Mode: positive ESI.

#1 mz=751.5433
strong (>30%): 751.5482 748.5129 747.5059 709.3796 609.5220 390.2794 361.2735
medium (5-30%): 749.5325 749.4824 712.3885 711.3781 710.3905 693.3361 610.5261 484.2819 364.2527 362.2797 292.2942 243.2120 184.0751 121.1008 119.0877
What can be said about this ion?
Ion formula probably C43H77NO7P+. The selected precursor is its M+1 isotope peak. tR 853 s.

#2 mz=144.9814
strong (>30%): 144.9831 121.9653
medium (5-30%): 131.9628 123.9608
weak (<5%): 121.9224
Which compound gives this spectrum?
Likely inorganic or metal-containing ion. tR 854 s.

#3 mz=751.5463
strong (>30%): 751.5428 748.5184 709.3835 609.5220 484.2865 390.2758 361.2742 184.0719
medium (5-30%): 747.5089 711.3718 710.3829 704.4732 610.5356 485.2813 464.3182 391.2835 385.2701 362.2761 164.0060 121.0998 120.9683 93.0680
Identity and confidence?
Composition C43H77NO7P+; not identified further. The selected precursor is its M+1 isotope peak. tR 854 s.

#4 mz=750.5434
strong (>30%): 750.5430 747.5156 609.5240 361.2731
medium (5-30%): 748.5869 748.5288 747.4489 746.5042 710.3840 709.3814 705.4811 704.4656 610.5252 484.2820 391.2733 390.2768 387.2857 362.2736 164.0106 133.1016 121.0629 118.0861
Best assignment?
Composition C43H77NO7P+; not identified further. tR 857 s.

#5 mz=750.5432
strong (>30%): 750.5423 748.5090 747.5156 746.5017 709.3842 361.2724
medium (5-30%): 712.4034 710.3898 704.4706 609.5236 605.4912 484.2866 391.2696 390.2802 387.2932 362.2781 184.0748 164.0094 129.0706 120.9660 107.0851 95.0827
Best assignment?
Composition C43H77NO7P+; not identified further. tR 855 s.

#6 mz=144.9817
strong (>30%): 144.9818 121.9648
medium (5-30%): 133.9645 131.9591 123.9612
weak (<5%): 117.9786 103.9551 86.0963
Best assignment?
Likely inorganic or metal-containing ion. tR 855 s.

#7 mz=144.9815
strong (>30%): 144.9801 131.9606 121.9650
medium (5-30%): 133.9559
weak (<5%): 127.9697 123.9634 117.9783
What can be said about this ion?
Likely inorganic or metal-containing ion. tR 856 s.

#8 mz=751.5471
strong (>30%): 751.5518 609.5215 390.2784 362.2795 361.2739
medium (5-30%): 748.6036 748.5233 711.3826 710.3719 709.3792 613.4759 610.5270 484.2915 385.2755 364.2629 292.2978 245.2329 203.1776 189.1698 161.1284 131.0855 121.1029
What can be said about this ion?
Likely the lipid PE O-38:6 (C43H76NO7P, [M+H]+). The selected precursor is its M+1 isotope peak. tR 856 s.

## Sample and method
Sample origin: Mus musculus
MS platform: maXis
Study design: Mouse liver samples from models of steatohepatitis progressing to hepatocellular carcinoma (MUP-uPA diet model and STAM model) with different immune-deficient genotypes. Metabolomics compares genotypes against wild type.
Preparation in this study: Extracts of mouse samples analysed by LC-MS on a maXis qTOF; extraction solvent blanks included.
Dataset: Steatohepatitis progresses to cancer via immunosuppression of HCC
